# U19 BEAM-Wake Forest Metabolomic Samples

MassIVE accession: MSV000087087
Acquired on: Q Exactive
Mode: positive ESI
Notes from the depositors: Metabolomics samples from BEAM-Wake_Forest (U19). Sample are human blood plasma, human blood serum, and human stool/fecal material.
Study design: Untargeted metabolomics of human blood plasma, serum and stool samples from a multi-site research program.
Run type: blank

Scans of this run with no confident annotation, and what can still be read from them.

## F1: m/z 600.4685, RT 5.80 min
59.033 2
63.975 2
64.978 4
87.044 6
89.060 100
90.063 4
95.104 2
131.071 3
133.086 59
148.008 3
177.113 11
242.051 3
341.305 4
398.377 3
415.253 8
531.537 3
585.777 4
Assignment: [M+NH4]+ of C30H62O10; probably Polidocanol, CCCCCCCCCCCCOCCOCCOCCOCCOCCOCCOCCOCCOCCO or a near isomer. Class: Organooxygen compounds.
Possible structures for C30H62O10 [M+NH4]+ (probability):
86% Polidocanol, CCCCCCCCCCCCOCCOCCOCCOCCOCCOCCOCCOCCOCCO
14% not listed
Peak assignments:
87.044: C4H7O2+
89.060: C4H9O2+
133.086: C6H13O3+
177.113: C8H17O4+
415.253: C18H39O10+

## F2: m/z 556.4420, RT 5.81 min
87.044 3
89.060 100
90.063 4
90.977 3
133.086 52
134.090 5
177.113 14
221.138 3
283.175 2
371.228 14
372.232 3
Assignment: [M+NH4]+ of C28H58O9; probably Octaethylene glycol monododecyl ether, CCCCCCCCCCCCOCCOCCOCCOCCOCCOCCOCCOCCO or a near isomer. Class: Organooxygen compounds.
Possible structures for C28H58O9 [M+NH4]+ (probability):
74% Octaethylene glycol monododecyl ether, CCCCCCCCCCCCOCCOCCOCCOCCOCCOCCOCCOCCO
26% not listed
Peak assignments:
89.060: C4H9O2+
133.086: C6H13O3+
177.113: C8H17O4+
371.228: C16H35O9+

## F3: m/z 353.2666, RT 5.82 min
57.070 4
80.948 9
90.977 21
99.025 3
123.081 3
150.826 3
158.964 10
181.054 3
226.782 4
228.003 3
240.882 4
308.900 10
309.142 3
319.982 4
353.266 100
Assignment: The ion is C19H38NaO4+. This ion alone may not settle the call.

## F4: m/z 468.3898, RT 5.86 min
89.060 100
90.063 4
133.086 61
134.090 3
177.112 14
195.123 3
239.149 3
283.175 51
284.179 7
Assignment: Ion C24H54NO7+, likely [M+NH4]+ of C24H50O7; structure open. Class: Organooxygen compounds.
Possible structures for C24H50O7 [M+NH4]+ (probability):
38% Hexaethylene glycol monododecyl ether, CCCCCCCCCCCCOCCOCCOCCOCCOCCOCCO
5% CCCCCCCCCCC(C)OCCOCCOCCOCCOCCOCCO (in silico)
57% not listed
Peak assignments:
283.175: C12H27O7+

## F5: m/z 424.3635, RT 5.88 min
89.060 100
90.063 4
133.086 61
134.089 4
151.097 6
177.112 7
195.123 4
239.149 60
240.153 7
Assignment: [M+NH4]+ of C22H46O6; probably Laureth-5, CCCCCCCCCCCCOCCOCCOCCOCCOCCO or a near isomer. Class: Organooxygen compounds.
Possible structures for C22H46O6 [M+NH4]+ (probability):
49% Laureth-5, CCCCCCCCCCCCOCCOCCOCCOCCOCCO
17% CCCCCCCCCCC(C)OCCOCCOCCOCCOCCO
9% CCCCCCCCCC(CC)OCCOCCOCCOCCOCCO
4% CCCCCCCC(CCCC)OCCOCCOCCOCCOCCO
21% not listed
Peak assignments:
151.097: C6H15O4+
239.149: C10H23O6+

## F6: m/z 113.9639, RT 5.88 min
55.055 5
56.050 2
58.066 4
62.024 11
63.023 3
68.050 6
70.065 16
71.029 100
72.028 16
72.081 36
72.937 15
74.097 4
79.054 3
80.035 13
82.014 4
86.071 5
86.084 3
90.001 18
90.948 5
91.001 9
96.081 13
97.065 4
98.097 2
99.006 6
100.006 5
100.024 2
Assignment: No formula scored well. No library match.

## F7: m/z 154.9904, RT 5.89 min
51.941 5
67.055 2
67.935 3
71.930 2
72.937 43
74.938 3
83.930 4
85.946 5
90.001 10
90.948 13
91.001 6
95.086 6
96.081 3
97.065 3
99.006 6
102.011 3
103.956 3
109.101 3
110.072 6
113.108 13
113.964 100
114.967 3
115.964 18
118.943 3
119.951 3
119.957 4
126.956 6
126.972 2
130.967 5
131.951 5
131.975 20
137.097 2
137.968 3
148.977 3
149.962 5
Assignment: Reads as inorganic or metal-containing ion.

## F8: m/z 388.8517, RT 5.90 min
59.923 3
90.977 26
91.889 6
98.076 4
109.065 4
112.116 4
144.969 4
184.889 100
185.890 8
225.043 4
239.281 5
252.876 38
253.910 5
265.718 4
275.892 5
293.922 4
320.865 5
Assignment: Reads as inorganic or metal-containing ion.

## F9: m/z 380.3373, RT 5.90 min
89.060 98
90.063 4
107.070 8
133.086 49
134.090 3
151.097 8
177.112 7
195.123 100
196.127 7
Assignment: [M+NH4]+ of C20H42O5; a weak lead is 3,6,9,12-Tetraoxatetracosan-1-ol, CCCCCCCCCCCCOCCOCCOCCOCCO or something close to it. Class: Organooxygen compounds.
Possible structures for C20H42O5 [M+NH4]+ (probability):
69% 3,6,9,12-Tetraoxatetracosan-1-ol, CCCCCCCCCCCCOCCOCCOCCOCCO
9% 2-[2-[2-(2-dodecan-2-yloxyethoxy)ethoxy]ethoxy]ethanol, CCCCCCCCCCC(C)OCCOCCOCCOCCO
6% 2-[2-[2-(2-dodecan-3-yloxyethoxy)ethoxy]ethoxy]ethanol, CCCCCCCCCC(CC)OCCOCCOCCOCCO
16% not listed
Peak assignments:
107.070: C4H11O3+
151.097: C6H15O4+
195.123: C8H19O5+

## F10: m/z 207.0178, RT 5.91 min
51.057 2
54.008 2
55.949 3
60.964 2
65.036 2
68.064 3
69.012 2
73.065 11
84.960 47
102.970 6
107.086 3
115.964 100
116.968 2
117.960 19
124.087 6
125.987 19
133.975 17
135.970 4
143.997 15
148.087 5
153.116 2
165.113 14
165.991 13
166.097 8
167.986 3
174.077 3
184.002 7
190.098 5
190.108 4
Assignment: Reads as inorganic or metal-containing ion.

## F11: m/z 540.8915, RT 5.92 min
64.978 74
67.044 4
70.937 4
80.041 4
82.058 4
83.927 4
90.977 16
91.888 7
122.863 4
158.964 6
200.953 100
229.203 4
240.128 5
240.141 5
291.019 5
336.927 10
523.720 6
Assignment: Reads as inorganic or metal-containing ion.

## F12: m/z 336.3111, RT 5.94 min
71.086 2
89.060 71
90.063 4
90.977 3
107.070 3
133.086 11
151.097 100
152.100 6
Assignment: [M+NH4]+ of C18H38O4; probably Triethylene Glycol Monododecyl Ether, CCCCCCCCCCCCOCCOCCOCCO or a near isomer. Class: Organooxygen compounds.
Possible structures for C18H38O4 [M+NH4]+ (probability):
78% Triethylene Glycol Monododecyl Ether, CCCCCCCCCCCCOCCOCCOCCO
5% 2-[2-(2-dodecan-2-yloxyethoxy)ethoxy]ethanol, CCCCCCCCCCC(C)OCCOCCOCCO
4% 2-[2-(2-dodecan-3-yloxyethoxy)ethoxy]ethanol, CCCCCCCCCC(CC)OCCOCCOCCO
13% not listed
Peak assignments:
151.097: C6H15O4+

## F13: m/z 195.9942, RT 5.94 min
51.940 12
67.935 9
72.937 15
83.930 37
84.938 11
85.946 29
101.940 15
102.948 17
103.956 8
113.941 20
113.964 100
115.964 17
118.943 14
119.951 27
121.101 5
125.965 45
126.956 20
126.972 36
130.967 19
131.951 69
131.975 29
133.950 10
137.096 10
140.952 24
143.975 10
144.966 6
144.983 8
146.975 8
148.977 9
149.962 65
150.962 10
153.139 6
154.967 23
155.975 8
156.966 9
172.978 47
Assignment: Reads as inorganic or metal-containing ion.

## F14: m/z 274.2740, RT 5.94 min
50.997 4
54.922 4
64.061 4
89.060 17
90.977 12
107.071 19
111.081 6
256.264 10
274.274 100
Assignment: The ion is C16H36NO2+. This scan alone may not settle the call.

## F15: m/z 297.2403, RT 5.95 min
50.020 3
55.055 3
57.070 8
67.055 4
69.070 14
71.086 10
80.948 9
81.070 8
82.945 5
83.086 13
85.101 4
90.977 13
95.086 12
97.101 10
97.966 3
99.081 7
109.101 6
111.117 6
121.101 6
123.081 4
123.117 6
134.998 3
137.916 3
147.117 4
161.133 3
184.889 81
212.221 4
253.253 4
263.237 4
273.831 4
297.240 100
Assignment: The ion is C16H34NaO3+. This ion alone may not settle the call.

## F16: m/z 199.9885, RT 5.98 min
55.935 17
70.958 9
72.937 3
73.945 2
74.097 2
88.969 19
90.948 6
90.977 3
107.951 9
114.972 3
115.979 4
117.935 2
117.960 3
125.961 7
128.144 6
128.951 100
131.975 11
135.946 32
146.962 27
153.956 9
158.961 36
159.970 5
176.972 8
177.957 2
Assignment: Reads as inorganic or metal-containing ion.
